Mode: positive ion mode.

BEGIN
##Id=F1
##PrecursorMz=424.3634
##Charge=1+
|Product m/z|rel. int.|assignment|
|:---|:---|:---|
|57.0696|106|C4H9+|
|71.0851|183|C5H11+|
|85.1007|193|C6H13+|
|89.0592|999||
|107.0698|103|C4H11O3+|
|130.0857|70||
|133.0855|920||
|151.0960|103|C6H15O4+|
|177.1117|175||
|239.1483|270|C10H23O6+ (C12H27N lost)|
END
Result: Likely Laureth-5, CCCCCCCCCCCCOCCOCCOCCOCCOCCO or a close isomer (C22H46O6, [M+NH4]+). Class: Organooxygen compounds. Confidence 0.81. It comes off at 639 s.
Ranked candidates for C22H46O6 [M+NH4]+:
Laureth-5, CCCCCCCCCCCCOCCOCCOCCOCCOCCO 0.81
none of these 0.19

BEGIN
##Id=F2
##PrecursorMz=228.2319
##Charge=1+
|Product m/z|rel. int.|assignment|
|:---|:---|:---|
|88.0752|17|C4H10NO+ (C10H20 lost)|
|102.0909|10|C5H12NO+ (C9H18 lost)|
|116.1066|5|C6H14NO+ (C8H16 lost)|
|228.2312|999|precursor|
END
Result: Likely Tetradecanamide, CCCCCCCCCCCCCC(N)=O or a close isomer (C14H29NO, [M+H]+). Confidence 0.74. It comes off at 591 s.
Ranked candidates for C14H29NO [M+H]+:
Tetradecanamide, CCCCCCCCCCCCCC(N)=O 0.74
N-methyltridecanamide, CCCCCCCCCCCCC(=O)NC 0.04
none of these 0.22

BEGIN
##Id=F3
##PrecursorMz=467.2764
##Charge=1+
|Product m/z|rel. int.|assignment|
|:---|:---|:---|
|95.0851|268|C7H11+|
|109.1009|374|C8H13+|
|119.0851|257|C9H11+|
|121.1003|253|C9H13+|
|227.1998|601|C14H27O2+|
|228.2037|999||
|439.1440|312||
|449.3110|504||
|455.9943|275||
|462.1606|555||
END
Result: Best ion formula, uncertain: C22H44O8P+. This spectrum alone may not be enough to confirm it. Confidence 0.64. It comes off at 614 s.

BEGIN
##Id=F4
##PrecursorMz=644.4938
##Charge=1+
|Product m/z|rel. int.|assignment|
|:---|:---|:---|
|57.0695|91|C4H9+|
|71.0851|158|C5H11+|
|73.0642|53|C4H9O+|
|85.1007|169|C6H13+|
|87.0436|80|C4H7O2+|
|89.0592|999|C4H9O2+|
|107.0697|90|C4H11O3+|
|117.0902|102|C6H13O2+|
|133.0854|812|C6H13O3+|
|177.1114|234|C8H17O4+|
END
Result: [M+NH4]+ of C32H66O11; a weak lead is CCCCCCCCCCCCOCCOCCOCCOCCOCCOCCOCCOCCOCCOCCO or something close to it. Confidence 0.53. It comes off at 606 s.
Ranked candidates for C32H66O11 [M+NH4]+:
CCCCCCCCCCCCOCCOCCOCCOCCOCCOCCOCCOCCOCCOCCO 0.53
none of these 0.47

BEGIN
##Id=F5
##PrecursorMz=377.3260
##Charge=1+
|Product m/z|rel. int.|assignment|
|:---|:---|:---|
|57.0695|87|C4H9+|
|71.0851|202|C5H11+|
|85.1007|178|C6H13+|
|89.0592|999||
|107.0697|120|C4H11O3+|
|130.0858|52||
|133.0854|561||
|151.0959|110|C6H15O4+|
|177.1116|83||
|195.1222|211|C8H19O5+ (C13H26 lost)|
END
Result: [M+H]+ of C21H44O5; a weak lead is 2-[2-[2-(2-tridecoxyethoxy)ethoxy]ethoxy]ethanol, CCCCCCCCCCCCCOCCOCCOCCOCCO or something close to it. Class: Organooxygen compounds. Confidence 0.58. It comes off at 627 s.
Ranked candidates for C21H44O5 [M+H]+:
2-[2-[2-(2-tridecoxyethoxy)ethoxy]ethoxy]ethanol, CCCCCCCCCCCCCOCCOCCOCCOCCO 0.58
none of these 0.42

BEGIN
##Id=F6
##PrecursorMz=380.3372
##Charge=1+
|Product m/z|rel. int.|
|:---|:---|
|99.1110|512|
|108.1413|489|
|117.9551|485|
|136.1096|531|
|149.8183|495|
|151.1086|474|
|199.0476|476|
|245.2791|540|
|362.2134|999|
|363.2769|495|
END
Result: Ion formula C20H46NO5+; adduct and structure open. This ion alone may not settle the call. It comes off at 620 s.

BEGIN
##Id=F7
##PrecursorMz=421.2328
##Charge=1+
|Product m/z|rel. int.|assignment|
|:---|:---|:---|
|109.1005|48|C8H13+|
|146.9813|258|C2H5NaO4P+|
|203.0435|68|C6H13NaO4P+|
|221.0539|122|C6H15NaO5P+|
|227.1991|70|C14H27O2+ (C4H12NaO5P lost)|
|321.1425|502|C12H27NaO6P+ (C6H12O lost)|
|341.2640|108|C18H38NaO4+ (HPO3 lost)|
|403.2232|40||
|403.2615|59||
|421.2318|999|precursor|
END
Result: Likely Tri(butoxyethyl)phosphate, CCCCOCCOP(=O)(OCCOCCCC)OCCOCCCC or a close isomer (C18H39O7P, [M+Na]+). Class: Organic phosphoric acids and derivatives. Confidence 0.87. It comes off at 577 s.
Ranked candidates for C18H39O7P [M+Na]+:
Tri(butoxyethyl)phosphate, CCCCOCCOP(=O)(OCCOCCCC)OCCOCCCC 0.46
tris(6-hydroxyhexyl) phosphate, O=P(OCCCCCCO)(OCCCCCCO)OCCCCCCO 0.20
tris[2-(2-methylpropoxy)ethyl] phosphate, CC(C)COCCOP(=O)(OCCOCC(C)C)OCCOCC(C)C 0.06
CCCCC(O)COP(=O)(OCC(O)CCCC)OCC(O)CCCC (in silico) 0.03
none of these 0.25

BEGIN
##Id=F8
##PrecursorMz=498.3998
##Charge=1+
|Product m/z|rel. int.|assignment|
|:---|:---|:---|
|56.0491|42||
|57.0695|37||
|59.0487|425|C3H7O+|
|89.0591|49|C4H9O2+|
|102.0544|999||
|115.1111|175|C7H15O+|
|117.0904|175|C6H13O2+|
|120.0648|111||
|133.0856|38||
|173.1529|343|C10H21O2+|
END
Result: Ion formula C25H56NO8+; adduct and structure open. Class: Organooxygen compounds. This scan alone may not settle the call. Confidence 0.95. It comes off at 572 s.

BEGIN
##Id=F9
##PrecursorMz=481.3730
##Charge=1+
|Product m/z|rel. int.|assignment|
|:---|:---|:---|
|59.0488|999|C3H7O+|
|89.0589|798|C4H9O2+|
|95.0847|554|C7H11+|
|102.0539|553||
|107.0847|533|C8H11+|
|109.1000|514|C8H13+|
|115.1111|561|C7H15O+|
|133.0847|535|C6H13O3+|
|133.0999|552|C10H13+|
|149.0949|583|C10H13O+|
END
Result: Likely formula C25H52O8 ([M+H]+, ion C25H53O8+). Class: Organooxygen compounds. This scan alone may not settle the call. Confidence 0.75. It comes off at 574 s.

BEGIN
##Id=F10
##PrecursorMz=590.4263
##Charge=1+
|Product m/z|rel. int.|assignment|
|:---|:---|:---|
|71.0850|186|C5H11+|
|85.1007|186|C6H13+|
|89.0592|856||
|121.0644|292|C8H9O+|
|133.0853|999||
|165.0905|358|C10H13O2+|
|177.1122|201||
|209.1165|148|C12H17O3+|
|247.2046|609|C17H27O+|
|291.2312|856|C19H31O2+|
END
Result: [M+NH4]+ of C31H56O9; a weak lead is CCCCCCCCCc1ccc(OCCOCCOCCOCCOCCOCCOCCOCCO)cc1 or something close to it. Confidence 0.52. It comes off at 594 s.
Ranked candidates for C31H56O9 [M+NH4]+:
CCCCCCCCCc1ccc(OCCOCCOCCOCCOCCOCCOCCOCCO)cc1 0.30
CCCCCCC(C)(C)c1ccc(OCCOCCOCCOCCOCCOCCOCCOCCO)cc1 0.20
none of these 0.50

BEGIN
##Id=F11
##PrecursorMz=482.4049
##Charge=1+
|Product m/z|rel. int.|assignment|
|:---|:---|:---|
|71.0853|115|C5H11+|
|85.1006|102|C6H13+|
|89.0592|999||
|107.0700|90|C4H11O3+|
|133.0855|964||
|177.1114|311||
|195.1214|71|C8H19O5+|
|239.1481|92|C10H23O6+|
|283.1745|287|C12H27O7+ (C13H29N lost)|
|422.2763|178||
END
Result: Likely formula C25H52O7 ([M+NH4]+, ion C25H56NO7+). Confidence 0.86. It comes off at 627 s.
Ranked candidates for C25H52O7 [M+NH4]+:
CCCCCCCCCCCCCOCCOCCOCCOCCOCCOCCO 0.27
CCCCCCCCCCCC(C)OCCOCCOCCOCCOCCOCCO (in silico) 0.08
none of these 0.65

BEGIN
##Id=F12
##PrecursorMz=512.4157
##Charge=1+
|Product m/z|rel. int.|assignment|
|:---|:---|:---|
|57.0695|102|C4H9+|
|71.0851|157|C5H11+|
|85.1006|203|C6H13+|
|89.0591|999|C4H9O2+|
|107.0698|84|C4H11O3+|
|117.0908|55|C6H13O2+|
|130.0858|49||
|133.0853|899|C6H13O3+|
|177.1115|212|C8H17O4+|
|327.1998|52|C14H31O8+ (C12H27N lost)|
END
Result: [M+NH4]+ of C26H54O8; a weak lead is Dodecylheptaglycol, CCCCCCCCCCCCOCCOCCOCCOCCOCCOCCOCCO or something close to it. Class: Organooxygen compounds. Confidence 0.69. It comes off at 608 s.
Ranked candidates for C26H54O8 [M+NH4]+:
Dodecylheptaglycol, CCCCCCCCCCCCOCCOCCOCCOCCOCCOCCOCCO 0.69
none of these 0.31

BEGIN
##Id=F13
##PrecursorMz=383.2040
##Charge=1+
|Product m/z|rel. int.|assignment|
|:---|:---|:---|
|109.1007|26|C8H13+|
|115.0750|19|C6H11O2+|
|267.1192|57|C12H20NaO5+ (C6H12O2 lost)|
|271.1696|16||
|281.1345|34|C13H22NaO5+ (C5H10O2 lost)|
|327.1402|137|C14H24NaO7+ (C4H8 lost)|
|333.2196|32||
|351.2320|14||
|365.2470|81||
|383.2031|999|precursor|
END
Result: Likely Tributyl citrate, CCCCOC(=O)CC(O)(CC(=O)OCCCC)C(=O)OCCCC or a close isomer (C18H32O7, [M+Na]+). Confidence 0.74. It comes off at 583 s.
Ranked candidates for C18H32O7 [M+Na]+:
Tributyl citrate, CCCCOC(=O)CC(O)(CC(=O)OCCCC)C(=O)OCCCC 0.46
tris(2-methylpropyl) 2-hydroxypropane-1,2,3-tricarboxylate, CC(C)COC(=O)CC(O)(CC(=O)OCC(C)C)C(=O)OCC(C)C 0.18
CCCCOC(=O)CC(CCCC)(OCC(=O)O)C(=O)OCCCC 0.04
none of these 0.32

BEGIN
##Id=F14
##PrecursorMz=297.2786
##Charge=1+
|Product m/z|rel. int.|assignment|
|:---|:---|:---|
|83.0850|289|C6H11+|
|95.0850|281|C7H11+|
|97.1006|380|C7H13+|
|111.1163|245|C8H15+ (C11H22O2 lost)|
|121.1007|256|C9H13+ (C10H24O2 lost)|
|135.1163|414|C10H15+ (C9H22O2 lost)|
|149.1319|403|C11H17+ (C8H20O2 lost)|
|163.1476|302|C12H19+ (C7H18O2 lost)|
|247.2413|999|C18H31+ (CH6O2 lost)|
|265.2519|547|C18H33O+ (CH4O lost)|
END
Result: Likely formula C19H36O2 ([M+H]+, ion C19H37O2+). Confidence 0.84. It comes off at 637 s.

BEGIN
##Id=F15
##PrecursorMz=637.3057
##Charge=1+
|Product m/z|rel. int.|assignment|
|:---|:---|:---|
|57.0702|32||
|147.1165|69|C11H15+|
|184.0730|52||
|239.0445|84||
|295.1107|36||
|337.0225|319|C11H15O8P2+|
|393.0851|541|C15H23O8P2+|
|469.1170|163|C21H27O8P2+ (C12H24 lost)|
|525.1782|851|C25H35O8P2+ (C8H16 lost)|
|581.2401|999|C29H43O8P2+ (C4H8 lost)|
END
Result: Tentatively CC(C)(C)c1ccc(OP2(=O)OCC3(CO2)COP(=O)(Oc2ccc(C(C)(C)C)cc2C(C)(C)C)OC3)c(C(C)(C)C)c1 (C33H50O8P2, [M+H]+). Class: Organic phosphoric acids and derivatives. Confidence 0.64. It comes off at 630 s.
Ranked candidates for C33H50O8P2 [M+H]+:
CC(C)(C)c1ccc(OP2(=O)OCC3(CO2)COP(=O)(Oc2ccc(C(C)(C)C)cc2C(C)(C)C)OC3)c(C(C)(C)C)c1 0.64
none of these 0.36

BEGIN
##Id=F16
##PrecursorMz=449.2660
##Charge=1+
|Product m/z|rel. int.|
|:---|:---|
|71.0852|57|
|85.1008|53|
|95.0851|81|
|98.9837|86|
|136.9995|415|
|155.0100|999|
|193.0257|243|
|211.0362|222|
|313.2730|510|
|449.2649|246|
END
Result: Low-mass fragments fit 95.0851 C7H11+, 85.1008 C6H13+, 71.0852 C5H11+. Tentative formulas, best first: C22H42O7P+, score 0.42. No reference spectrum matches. It comes off at 614 s.

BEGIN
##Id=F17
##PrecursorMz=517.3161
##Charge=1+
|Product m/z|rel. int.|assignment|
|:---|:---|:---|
|181.0490|28||
|207.1374|40||
|209.1166|417|C12H17O3+|
|210.1199|32||
|237.1115|999|C13H17O4+|
|238.1147|83||
|255.1221|22||
|293.1739|53|C17H25O4+|
|461.2523|39||
END
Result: Likely formula C30H44O7 ([M+H]+, ion C30H45O7+). Confidence 0.72. It comes off at 630 s.

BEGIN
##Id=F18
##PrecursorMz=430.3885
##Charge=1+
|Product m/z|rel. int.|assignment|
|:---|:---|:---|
|311.2938|999|C20H39O2+ (C5H13NO2 lost)|
|312.2970|221||
|430.3880|147|precursor|
END
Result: [M]+ of C25H52NO4; a weak lead is bis(2-hydroxyethyl)-methyl-(2-octadecanoyloxyethyl)azanium, CCCCCCCCCCCCCCCCCC(=O)OCC[N+](C)(CCO)CCO or something close to it. Confidence 0.62. It comes off at 575 s.
Ranked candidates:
bis(2-hydroxyethyl)-methyl-(2-octadecanoyloxyethyl)azanium, CCCCCCCCCCCCCCCCCC(=O)OCC[N+](C)(CCO)CCO as [M]+ 0.62
2-(2-prop-2-enoxyethoxy)ethyl octadecanoate, C=CCOCCOCCOC(=O)CCCCCCCCCCCCCCCCC as [M+NH4]+ 0.04
2-[2-[2-(methylamino)ethoxy]ethoxy]ethyl octadecanoate, CCCCCCCCCCCCCCCCCC(=O)OCCOCCOCCNC as [M+H]+ 0.03
none of these 0.31

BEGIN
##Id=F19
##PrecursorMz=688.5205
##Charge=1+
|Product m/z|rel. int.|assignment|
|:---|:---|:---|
|57.0695|96|C4H9+|
|71.0851|166|C5H11+|
|73.0643|61|C4H9O+|
|85.1006|165|C6H13+|
|87.0436|89|C4H7O2+|
|89.0591|999|C4H9O2+|
|107.0697|81|C4H11O3+|
|117.0905|103|C6H13O2+|
|133.0853|775|C6H13O3+|
|177.1114|199|C8H17O4+|
END
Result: [M+NH4]+ of C34H70O12; a weak lead is CCCCCCCCCCCCOCCOCCOCCOCCOCCOCCOCCOCCOCCOCCOCCO or something close to it. Confidence 0.56. It comes off at 604 s.
Ranked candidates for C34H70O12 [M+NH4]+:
CCCCCCCCCCCCOCCOCCOCCOCCOCCOCCOCCOCCOCCOCCOCCO 0.56
none of these 0.44

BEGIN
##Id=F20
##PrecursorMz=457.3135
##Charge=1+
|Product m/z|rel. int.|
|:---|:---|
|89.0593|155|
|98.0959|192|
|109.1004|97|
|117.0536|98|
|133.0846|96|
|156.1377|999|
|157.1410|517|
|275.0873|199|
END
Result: Ion formula C23H46NaO7+; adduct and structure open. This ion alone may not settle the call. It comes off at 632 s.

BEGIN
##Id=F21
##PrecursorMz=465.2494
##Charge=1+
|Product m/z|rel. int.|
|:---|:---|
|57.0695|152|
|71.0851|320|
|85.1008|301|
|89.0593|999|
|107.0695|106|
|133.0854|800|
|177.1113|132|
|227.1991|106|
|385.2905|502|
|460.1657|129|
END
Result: Precursor loses SO3 to 385.2905. Low-mass fragments fit 133.0854 C6H13O3+, 107.0695 C4H11O3+, 89.0593 C4H9O2+, 85.1008 C6H13+, 71.0851 C5H11+, 57.0695 C4H9+. Formula: undetermined. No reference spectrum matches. It comes off at 615 s.

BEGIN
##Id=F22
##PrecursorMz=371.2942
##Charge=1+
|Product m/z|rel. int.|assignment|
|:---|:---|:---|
|135.1163|123|C10H15+|
|149.1320|115|C11H17+|
|161.1319|117|C12H17+|
|175.1475|150|C13H19+ (C12H20O2 lost)|
|201.1632|113|C15H21+ (C10H18O2 lost)|
|209.1529|108|C13H21O2+ (C12H18 lost)|
|215.1787|130|C16H23+ (C9H16O2 lost)|
|315.1947|282||
|339.2671|148|C24H35O+ (CH4O lost)|
|371.2946|999|precursor|
END
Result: Ion formula C25H39O2+; adduct and structure open. Class: Steroids and steroid derivatives. Confidence 1.00. It comes off at 637 s.

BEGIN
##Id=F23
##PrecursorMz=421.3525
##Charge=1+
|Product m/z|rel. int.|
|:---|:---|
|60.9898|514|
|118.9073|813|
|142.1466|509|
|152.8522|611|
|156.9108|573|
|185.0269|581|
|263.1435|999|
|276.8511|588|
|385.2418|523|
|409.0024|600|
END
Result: Best ion formula, uncertain: C23H49O6+. This scan alone may not settle the call. It comes off at 623 s.

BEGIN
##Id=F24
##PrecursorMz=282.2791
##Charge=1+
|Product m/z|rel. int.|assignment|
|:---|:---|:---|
|83.0851|168|C6H11+ (C12H25NO lost)|
|95.0851|138|C7H11+ (C11H25NO lost)|
|97.1007|241|C7H13+ (C11H23NO lost)|
|111.1164|167|C8H15+ (C10H21NO lost)|
|114.0909|153|C6H12NO+ (C12H24 lost)|
|135.1164|158|C10H15+ (C8H21NO lost)|
|149.1321|155|C11H17+ (C7H19NO lost)|
|247.2415|448|C18H31+ (H2O + NH3 lost)|
|265.2519|357|C18H33O+ (NH3 lost)|
|282.2784|999|precursor|
END
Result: A weak lead: FA 18:1 amide, C18H35NO, [M+H]+. Confidence 0.51. It comes off at 633 s.

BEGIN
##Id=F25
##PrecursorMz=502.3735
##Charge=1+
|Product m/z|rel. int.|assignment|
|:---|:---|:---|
|71.0852|220|C5H11+|
|89.0592|999||
|121.0642|481|C8H9O+|
|133.0855|903||
|165.0901|680|C10H13O2+|
|177.1112|250||
|209.1165|248|C12H17O3+|
|247.2046|575|C17H27O+|
|291.2310|703||
|359.2059|325|C18H31O7+ (C9H21N lost)|
END
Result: [M+NH4]+ of C27H48O7; a weak lead is CCCCCCCCCc1ccc(OCCOCCOCCOCCOCCOCCO)cc1 or something close to it. Confidence 0.51. It comes off at 595 s.
Ranked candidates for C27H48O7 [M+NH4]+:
CCCCCCC(C)(C)c1ccc(OCCOCCOCCOCCOCCOCCO)cc1 0.21
CCCCCCCCCc1ccc(OCCOCCOCCOCCOCCOCCO)cc1 0.14
none of these 0.65

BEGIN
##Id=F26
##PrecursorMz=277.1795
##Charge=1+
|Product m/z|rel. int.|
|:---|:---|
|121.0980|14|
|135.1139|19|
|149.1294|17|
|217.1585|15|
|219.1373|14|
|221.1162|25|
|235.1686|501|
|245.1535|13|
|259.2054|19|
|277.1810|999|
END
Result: Precursor loses C2H2O to 235.1686. Tentative formulas, best first: C17H25O3+, score 0.89. If C17H25O3+: assigned ions: 235.1686 C15H23O2+, 221.1162 C13H17O3+. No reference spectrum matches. It comes off at 573 s.

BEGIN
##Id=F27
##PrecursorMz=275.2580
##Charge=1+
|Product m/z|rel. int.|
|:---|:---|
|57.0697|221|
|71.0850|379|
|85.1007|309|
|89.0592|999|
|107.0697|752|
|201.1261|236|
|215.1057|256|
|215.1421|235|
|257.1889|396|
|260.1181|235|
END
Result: [M+H]+ of C16H34O3; a weak lead is 2-(2-dodecoxyethoxy)ethanol, CCCCCCCCCCCCOCCOCCO or something close to it. It comes off at 612 s.

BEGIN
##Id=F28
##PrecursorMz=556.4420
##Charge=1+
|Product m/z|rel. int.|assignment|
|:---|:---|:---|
|71.0853|204|C5H11+|
|85.1008|128|C6H13+|
|87.0434|67|C4H7O2+|
|89.0592|884|C4H9O2+|
|107.0702|156|C4H11O3+|
|117.0911|64|C6H13O2+|
|133.0853|999|C6H13O3+|
|177.1110|239|C8H17O4+|
|236.1941|64||
|447.7072|68||
END
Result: [M+NH4]+ of C28H58O9; a weak lead is Octaethylene glycol monododecyl ether, CCCCCCCCCCCCOCCOCCOCCOCCOCCOCCOCCOCCO or something close to it. Confidence 0.54. It comes off at 607 s.
Ranked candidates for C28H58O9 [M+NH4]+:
Octaethylene glycol monododecyl ether, CCCCCCCCCCCCOCCOCCOCCOCCOCCOCCOCCOCCO 0.54
none of these 0.46

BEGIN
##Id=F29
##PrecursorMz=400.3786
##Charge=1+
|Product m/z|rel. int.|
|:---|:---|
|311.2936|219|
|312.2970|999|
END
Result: Best ion formula, uncertain: C24H50NO3+. Some main peaks are unassigned, so the spectrum may be mixed. It comes off at 582 s.

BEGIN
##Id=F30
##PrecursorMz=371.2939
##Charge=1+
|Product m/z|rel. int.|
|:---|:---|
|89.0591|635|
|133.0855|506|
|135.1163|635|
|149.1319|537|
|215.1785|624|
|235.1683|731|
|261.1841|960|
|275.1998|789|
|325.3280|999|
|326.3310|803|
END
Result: Low-mass fragments fit 149.1319 C11H17+, 135.1163 C10H15+, 133.0855 C6H13O3+, 89.0591 C4H9O2+. Formula: undetermined. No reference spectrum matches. It comes off at 573 s.

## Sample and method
Source given for the study: environmental samples
Mass spectrometer: LTQ Orbitrap Elite
Sample: setting: surf zone; material: seawater or river water; site: Border Field; method: LC-MS/MS positive mode, LTQ Orbitrap Elite; latitude and longitude as deposited: 32.54 N, 117.13 W; extract: PPL solid-phase extraction
Study: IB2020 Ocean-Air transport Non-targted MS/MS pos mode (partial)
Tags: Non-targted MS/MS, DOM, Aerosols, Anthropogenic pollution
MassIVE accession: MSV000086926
